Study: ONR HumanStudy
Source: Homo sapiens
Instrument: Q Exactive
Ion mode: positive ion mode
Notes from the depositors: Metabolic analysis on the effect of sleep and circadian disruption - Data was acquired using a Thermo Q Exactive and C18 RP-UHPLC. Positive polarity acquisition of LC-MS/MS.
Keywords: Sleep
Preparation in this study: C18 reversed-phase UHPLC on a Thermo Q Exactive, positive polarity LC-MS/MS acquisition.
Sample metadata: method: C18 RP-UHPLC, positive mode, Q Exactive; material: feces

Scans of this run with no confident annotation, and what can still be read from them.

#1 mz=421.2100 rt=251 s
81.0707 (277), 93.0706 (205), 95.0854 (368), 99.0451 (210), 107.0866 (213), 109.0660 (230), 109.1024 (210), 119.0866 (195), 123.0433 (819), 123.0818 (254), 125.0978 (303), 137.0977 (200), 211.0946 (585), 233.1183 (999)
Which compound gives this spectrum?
Small ions: 123.0818 C8H11O+, 119.0866 C9H11+, 109.1024 C8H13+, 109.0660 C7H9O+, 107.0866 C8H11+, 99.0451 C5H7O2+, 95.0854 C7H11+, 93.0706 C7H9+, 81.0707 C6H9+.

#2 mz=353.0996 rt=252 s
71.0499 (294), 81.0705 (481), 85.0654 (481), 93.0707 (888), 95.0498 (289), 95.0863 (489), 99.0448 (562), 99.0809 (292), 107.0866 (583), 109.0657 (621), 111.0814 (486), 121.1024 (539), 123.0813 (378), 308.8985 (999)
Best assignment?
Small ions: 121.1024 C9H13+, 111.0814 C7H11O+, 109.0657 C7H9O+, 107.0866 C8H11+, 95.0863 C7H11+, 93.0707 C7H9+, 81.0705 C6H9+.

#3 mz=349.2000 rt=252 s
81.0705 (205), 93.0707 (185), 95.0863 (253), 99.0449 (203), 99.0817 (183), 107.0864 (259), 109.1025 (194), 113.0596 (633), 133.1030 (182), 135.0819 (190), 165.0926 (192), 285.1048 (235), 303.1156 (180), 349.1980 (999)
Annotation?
Best ion formula, uncertain: C20H29O5+. Confidence 0.59.
Peaks:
m/z 81.0705 C6H9+
m/z 93.0707 C7H9+
m/z 95.0863 C7H11+
m/z 99.0449 C5H7O2+
m/z 99.0817 C6H11O+
m/z 107.0864 C8H11+
m/z 109.1025 C8H13+
m/z 113.0596 C6H9O2+
m/z 135.0819 C9H11O+
m/z 349.1980 C20H29O5+ precursor

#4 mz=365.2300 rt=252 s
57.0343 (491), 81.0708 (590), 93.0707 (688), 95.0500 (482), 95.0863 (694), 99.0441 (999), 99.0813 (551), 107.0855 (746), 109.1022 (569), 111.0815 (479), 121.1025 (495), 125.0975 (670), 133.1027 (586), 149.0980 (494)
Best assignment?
Best ion formula, uncertain: C21H33O5+. Confidence 0.81.
Peaks:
m/z 57.0343 C3H5O+
m/z 81.0708 C6H9+
m/z 93.0707 C7H9+
m/z 95.0500 C6H7O+
m/z 95.0863 C7H11+
m/z 99.0441 C5H7O2+
m/z 99.0813 C6H11O+
m/z 107.0855 C8H11+
m/z 109.1022 C8H13+
m/z 111.0815 C7H11O+
m/z 121.1025 C9H13+
m/z 125.0975 C8H13O+

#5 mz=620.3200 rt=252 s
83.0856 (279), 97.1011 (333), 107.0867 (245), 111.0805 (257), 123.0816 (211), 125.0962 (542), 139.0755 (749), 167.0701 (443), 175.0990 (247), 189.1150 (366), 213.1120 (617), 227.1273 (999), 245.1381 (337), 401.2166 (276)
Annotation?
Small ions: 123.0816 C8H11O+, 107.0867 C8H11+, 97.1011 C7H13+, 83.0856 C6H11+. Ranked ion formulas (unconfirmed): C29H51NO11P+ (100% of fragment height).

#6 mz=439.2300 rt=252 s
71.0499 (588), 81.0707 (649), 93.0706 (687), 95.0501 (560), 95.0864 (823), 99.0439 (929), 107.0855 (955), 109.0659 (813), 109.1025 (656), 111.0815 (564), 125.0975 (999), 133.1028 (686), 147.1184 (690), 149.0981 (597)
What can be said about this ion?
Small ions: 125.0975 C8H13O+, 111.0815 C7H11O+, 109.1025 C8H13+, 109.0659 C7H9O+, 107.0855 C8H11+, 95.0864 C7H11+, 95.0501 C6H7O+, 93.0706 C7H9+, 81.0707 C6H9+.

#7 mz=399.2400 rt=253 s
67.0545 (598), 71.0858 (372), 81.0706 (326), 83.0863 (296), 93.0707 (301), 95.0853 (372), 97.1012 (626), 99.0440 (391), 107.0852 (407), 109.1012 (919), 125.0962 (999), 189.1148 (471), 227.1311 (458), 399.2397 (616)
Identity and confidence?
Likely formula C21H34O7 ([M+H]+, ion C21H35O7+). Confidence 0.84.
Peaks:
m/z 67.0545 C5H7+
m/z 71.0858 C5H11+
m/z 81.0706 C6H9+
m/z 83.0863 C6H11+
m/z 93.0707 C7H9+
m/z 95.0853 C7H11+
m/z 97.1012 C7H13+
m/z 99.0440 C5H7O2+
m/z 107.0852 C8H11+
m/z 109.1012 C8H13+
m/z 125.0962 C8H13O+
m/z 399.2397 C21H35O7+ precursor

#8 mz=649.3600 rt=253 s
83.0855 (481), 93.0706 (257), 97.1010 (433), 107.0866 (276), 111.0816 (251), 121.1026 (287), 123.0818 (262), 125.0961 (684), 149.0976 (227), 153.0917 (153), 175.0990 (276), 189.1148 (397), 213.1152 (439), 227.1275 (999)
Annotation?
Best ion formula, uncertain: C33H54NaO11+. This ion alone may not settle the call. Confidence 0.66.
Peaks:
m/z 83.0855 C6H11+
m/z 93.0706 C7H9+
m/z 97.1010 C7H13+
m/z 107.0866 C8H11+
m/z 111.0816 C7H11O+
m/z 121.1026 C9H13+
m/z 123.0818 C8H11O+
m/z 125.0961 C8H13O+
m/z 153.0917 C9H13O2+
m/z 227.1275 C12H19O4+

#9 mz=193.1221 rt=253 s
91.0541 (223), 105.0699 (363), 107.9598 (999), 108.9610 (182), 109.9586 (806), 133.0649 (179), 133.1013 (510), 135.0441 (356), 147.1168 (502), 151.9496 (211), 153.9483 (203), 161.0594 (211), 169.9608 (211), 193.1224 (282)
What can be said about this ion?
The ion is C12H17O2+. Some main peaks are unassigned, so the spectrum may be mixed.

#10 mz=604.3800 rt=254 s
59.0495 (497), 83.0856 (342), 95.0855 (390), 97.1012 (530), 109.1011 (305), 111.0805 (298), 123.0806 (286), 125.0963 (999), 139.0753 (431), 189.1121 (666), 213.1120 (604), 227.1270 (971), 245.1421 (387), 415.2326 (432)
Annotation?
Small ions: 109.1011 C8H13+, 97.1012 C7H13+, 95.0855 C7H11+, 83.0856 C6H11+, 59.0495 C3H7O+. Ranked ion formulas (unconfirmed): C34H54NO8+ (96% of fragment height).

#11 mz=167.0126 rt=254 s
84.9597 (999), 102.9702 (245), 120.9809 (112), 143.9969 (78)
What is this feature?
Likely inorganic or metal-containing ion. Confidence 0.80.

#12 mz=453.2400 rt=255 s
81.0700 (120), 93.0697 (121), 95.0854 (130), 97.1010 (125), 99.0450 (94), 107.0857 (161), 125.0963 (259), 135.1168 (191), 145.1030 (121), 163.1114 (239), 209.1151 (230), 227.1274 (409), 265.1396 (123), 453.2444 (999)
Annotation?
Small ions: 135.1168 C10H15+, 107.0857 C8H11+, 99.0450 C5H7O2+, 97.1010 C7H13+, 95.0854 C7H11+, 81.0700 C6H9+.

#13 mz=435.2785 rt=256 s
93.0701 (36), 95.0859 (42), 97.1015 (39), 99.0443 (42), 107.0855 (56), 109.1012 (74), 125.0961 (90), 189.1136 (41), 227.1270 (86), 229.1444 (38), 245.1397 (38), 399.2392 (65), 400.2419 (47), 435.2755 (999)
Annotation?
Mass differences fit H2O + NH3 to 400.2419. Small ions: 109.1012 C8H13+, 107.0855 C8H11+, 97.1015 C7H13+, 95.0859 C7H11+, 93.0701 C7H9+.

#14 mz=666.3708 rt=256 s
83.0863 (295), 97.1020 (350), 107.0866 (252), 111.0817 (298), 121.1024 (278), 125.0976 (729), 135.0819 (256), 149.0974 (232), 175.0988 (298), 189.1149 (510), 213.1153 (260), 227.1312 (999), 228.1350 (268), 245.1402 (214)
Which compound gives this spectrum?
Best ion formula, uncertain: C31H56NO14+. Confidence 0.79.
Peaks:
m/z 83.0863 C6H11+
m/z 97.1020 C7H13+
m/z 107.0866 C8H11+
m/z 111.0817 C7H11O+
m/z 121.1024 C9H13+
m/z 135.0819 C9H11O+
m/z 149.0974 C10H13O+
m/z 245.1402 C12H21O5+

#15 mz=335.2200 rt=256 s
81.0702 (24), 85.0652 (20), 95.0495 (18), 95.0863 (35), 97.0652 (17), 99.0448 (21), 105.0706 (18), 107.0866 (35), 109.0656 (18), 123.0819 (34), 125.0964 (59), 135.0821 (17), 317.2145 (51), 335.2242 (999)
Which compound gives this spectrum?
Likely formula C20H30O4 ([M+H]+, ion C20H31O4+). This scan alone may not settle the call. Confidence 0.79.
Peaks:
m/z 81.0702 C6H9+
m/z 85.0652 C5H9O+
m/z 95.0495 C6H7O+
m/z 95.0863 C7H11+
m/z 97.0652 C6H9O+
m/z 99.0448 C5H7O2+
m/z 105.0706 C8H9+
m/z 107.0866 C8H11+
m/z 109.0656 C7H9O+
m/z 123.0819 C8H11O+
m/z 125.0964 C8H13O+
m/z 335.2242 C20H31O4+ precursor

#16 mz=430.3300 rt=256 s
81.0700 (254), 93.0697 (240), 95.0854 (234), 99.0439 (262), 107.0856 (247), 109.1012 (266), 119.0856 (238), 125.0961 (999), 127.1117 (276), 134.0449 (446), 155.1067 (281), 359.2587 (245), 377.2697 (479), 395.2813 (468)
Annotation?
Ranked ion formulas (unconfirmed): C27H44NO3+ (94% of fragment height). If right, neutral C27H43NO3, [M+H]+. If C27H44NO3+: main product ions: 359.2587 C23H35O3+, 155.1067 C9H15O2+, 127.1117 C8H15O+, 125.0961 C8H13O+, 119.0856 C9H11+, 109.1012 C8H13+, 107.0856 C8H11+, 99.0439 C5H7O2+, 95.0854 C7H11+, 93.0697 C7H9+, 81.0700 C6H9+.

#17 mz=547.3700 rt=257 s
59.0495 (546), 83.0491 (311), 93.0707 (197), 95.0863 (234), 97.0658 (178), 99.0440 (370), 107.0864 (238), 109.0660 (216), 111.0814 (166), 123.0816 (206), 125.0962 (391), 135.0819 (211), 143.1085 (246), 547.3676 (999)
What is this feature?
Small ions: 123.0816 C8H11O+, 111.0814 C7H11O+, 109.0660 C7H9O+, 107.0864 C8H11+, 97.0658 C6H9O+, 95.0863 C7H11+, 93.0707 C7H9+, 59.0495 C3H7O+.

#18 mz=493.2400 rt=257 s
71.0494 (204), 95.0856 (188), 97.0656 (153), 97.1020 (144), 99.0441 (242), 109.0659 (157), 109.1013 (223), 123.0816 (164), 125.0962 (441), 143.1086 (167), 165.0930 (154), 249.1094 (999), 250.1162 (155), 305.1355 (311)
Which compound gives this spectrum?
Likely formula C24H38O9 ([M+Na]+, ion C24H38NaO9+). Confidence 0.84.
Peaks:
m/z 71.0494 C4H7O+
m/z 95.0856 C7H11+
m/z 97.0656 C6H9O+
m/z 97.1020 C7H13+
m/z 99.0441 C5H7O2+
m/z 109.0659 C7H9O+
m/z 109.1013 C8H13+
m/z 123.0816 C8H11O+
m/z 125.0962 C8H13O+
m/z 249.1094 C12H18NaO4+

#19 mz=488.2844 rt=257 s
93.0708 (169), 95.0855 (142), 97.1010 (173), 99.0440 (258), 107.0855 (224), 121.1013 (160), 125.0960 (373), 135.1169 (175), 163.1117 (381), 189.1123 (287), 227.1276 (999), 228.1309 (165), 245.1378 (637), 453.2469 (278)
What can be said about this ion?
Mass differences fit H2O + NH3 to 453.2469. Small ions: 135.1169 C10H15+, 121.1013 C9H13+, 107.0855 C8H11+, 97.1010 C7H13+, 95.0855 C7H11+, 93.0708 C7H9+.

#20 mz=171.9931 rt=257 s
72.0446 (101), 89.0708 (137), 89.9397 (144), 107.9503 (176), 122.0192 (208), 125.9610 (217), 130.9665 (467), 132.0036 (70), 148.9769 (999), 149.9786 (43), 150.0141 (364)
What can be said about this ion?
Likely inorganic or metal-containing ion. Confidence 0.80.

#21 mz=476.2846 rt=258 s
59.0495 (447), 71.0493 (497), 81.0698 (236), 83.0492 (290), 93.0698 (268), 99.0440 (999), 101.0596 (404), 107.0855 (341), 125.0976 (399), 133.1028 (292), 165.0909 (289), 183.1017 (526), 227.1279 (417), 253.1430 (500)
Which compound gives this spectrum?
Likely formula C23H38O9 ([M+NH4]+, ion C23H42NO9+). Confidence 0.76.
Peaks:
m/z 59.0495 C3H7O+
m/z 71.0493 C4H7O+
m/z 81.0698 C6H9+
m/z 83.0492 C5H7O+
m/z 93.0698 C7H9+
m/z 99.0440 C5H7O2+
m/z 101.0596 C5H9O2+
m/z 107.0855 C8H11+
m/z 165.0909 C10H13O2+
m/z 183.1017 C10H15O3+
m/z 227.1279 C12H19O4+
m/z 253.1430 C14H21O4+

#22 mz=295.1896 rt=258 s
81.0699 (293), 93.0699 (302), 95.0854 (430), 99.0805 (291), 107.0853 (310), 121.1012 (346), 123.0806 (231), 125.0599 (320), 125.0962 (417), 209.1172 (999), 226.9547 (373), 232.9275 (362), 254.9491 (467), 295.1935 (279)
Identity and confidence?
Likely formula C17H26O4 ([M+H]+, ion C17H27O4+). Confidence 0.76.
Peaks:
m/z 81.0699 C6H9+
m/z 93.0699 C7H9+
m/z 95.0854 C7H11+
m/z 99.0805 C6H11O+
m/z 107.0853 C8H11+
m/z 121.1012 C9H13+
m/z 123.0806 C8H11O+
m/z 125.0599 C7H9O2+
m/z 125.0962 C8H13O+
m/z 209.1172 C12H17O3+ (C5H10O lost)
m/z 295.1935 C17H27O4+ precursor

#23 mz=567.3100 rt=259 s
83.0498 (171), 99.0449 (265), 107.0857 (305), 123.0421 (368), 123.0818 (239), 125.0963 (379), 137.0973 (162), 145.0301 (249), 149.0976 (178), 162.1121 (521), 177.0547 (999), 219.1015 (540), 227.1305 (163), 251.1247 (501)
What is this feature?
Small ions: 137.0973 C9H13O+, 123.0818 C8H11O+, 107.0857 C8H11+.

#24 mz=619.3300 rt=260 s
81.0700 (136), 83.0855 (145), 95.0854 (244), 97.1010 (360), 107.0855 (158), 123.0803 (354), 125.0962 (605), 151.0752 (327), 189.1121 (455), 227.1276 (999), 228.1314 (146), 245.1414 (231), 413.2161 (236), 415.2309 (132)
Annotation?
Best ion formula, uncertain: C30H51O13+.
Peaks:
m/z 81.0700 C6H9+
m/z 83.0855 C6H11+
m/z 95.0854 C7H11+
m/z 97.1010 C7H13+
m/z 107.0855 C8H11+
m/z 123.0803 C8H11O+
m/z 125.0962 C8H13O+
m/z 151.0752 C9H11O2+
m/z 189.1121 C9H17O4+
m/z 227.1276 C12H19O4+
m/z 413.2161 C21H33O8+
m/z 415.2309 C21H35O8+

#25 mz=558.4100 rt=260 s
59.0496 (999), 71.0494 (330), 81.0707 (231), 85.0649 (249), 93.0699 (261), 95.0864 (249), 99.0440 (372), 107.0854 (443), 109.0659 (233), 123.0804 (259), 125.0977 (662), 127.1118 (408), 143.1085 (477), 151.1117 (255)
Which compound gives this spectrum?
Small ions: 109.0659 C7H9O+, 95.0864 C7H11+, 93.0699 C7H9+, 81.0707 C6H9+, 59.0496 C3H7O+.

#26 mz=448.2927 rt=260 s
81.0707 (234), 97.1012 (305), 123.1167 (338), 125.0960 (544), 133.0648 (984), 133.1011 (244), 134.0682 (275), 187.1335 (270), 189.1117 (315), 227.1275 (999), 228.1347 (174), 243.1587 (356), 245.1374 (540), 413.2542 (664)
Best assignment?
Best ion formula, uncertain: C22H42NO8+.
Peaks:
m/z 81.0707 C6H9+
m/z 97.1012 C7H13+
m/z 123.1167 C9H15+
m/z 125.0960 C8H13O+
m/z 133.0648 C9H9O+
m/z 133.1011 C10H13+
m/z 187.1335 C10H19O3+
m/z 189.1117 C9H17O4+
m/z 227.1275 C12H19O4+
m/z 243.1587 C13H23O4+
m/z 245.1374 C12H21O5+
m/z 413.2542 C22H37O7+ (H2O + NH3 lost)

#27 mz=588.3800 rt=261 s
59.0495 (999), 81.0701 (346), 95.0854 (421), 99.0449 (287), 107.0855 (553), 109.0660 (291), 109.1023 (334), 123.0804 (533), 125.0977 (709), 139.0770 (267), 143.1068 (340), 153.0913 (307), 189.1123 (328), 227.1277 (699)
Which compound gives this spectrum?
Small ions: 109.1023 C8H13+, 109.0660 C7H9O+, 107.0855 C8H11+, 95.0854 C7H11+, 81.0701 C6H9+, 59.0495 C3H7O+.

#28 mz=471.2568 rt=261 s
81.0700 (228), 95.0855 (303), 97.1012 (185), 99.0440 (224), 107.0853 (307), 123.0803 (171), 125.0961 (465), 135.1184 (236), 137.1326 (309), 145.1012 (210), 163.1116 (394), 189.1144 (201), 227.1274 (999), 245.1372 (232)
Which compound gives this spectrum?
Likely formula C24H38O9 ([M+H]+, ion C24H39O9+). Confidence 0.81.
Peaks:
m/z 81.0700 C6H9+
m/z 95.0855 C7H11+
m/z 97.1012 C7H13+
m/z 99.0440 C5H7O2+
m/z 107.0853 C8H11+
m/z 123.0803 C8H11O+
m/z 125.0961 C8H13O+
m/z 137.1326 C10H17+
m/z 145.1012 C11H13+
m/z 163.1116 C11H15O+
m/z 227.1274 C12H19O4+
m/z 245.1372 C12H21O5+

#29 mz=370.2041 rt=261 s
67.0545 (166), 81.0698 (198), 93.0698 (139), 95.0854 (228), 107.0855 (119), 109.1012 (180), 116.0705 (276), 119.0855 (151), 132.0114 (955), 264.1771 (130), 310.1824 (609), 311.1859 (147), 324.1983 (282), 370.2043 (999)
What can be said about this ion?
Likely formula C19H31NO4S ([M+H]+, ion C19H32NO4S+). Likely class: Carboxylic acids and derivatives. Confidence 0.87.
Peaks:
m/z 67.0545 C5H7+
m/z 81.0698 C6H9+
m/z 93.0698 C7H9+
m/z 95.0854 C7H11+
m/z 107.0855 C8H11+
m/z 109.1012 C8H13+
m/z 116.0705 C5H10NO2+
m/z 119.0855 C9H11+
m/z 132.0114 C4H6NO2S+
m/z 310.1824 C17H28NO2S+ (C2H4O2 lost)
m/z 324.1983 C18H30NO2S+ (CH2O2 lost)
m/z 370.2043 C19H32NO4S+ precursor
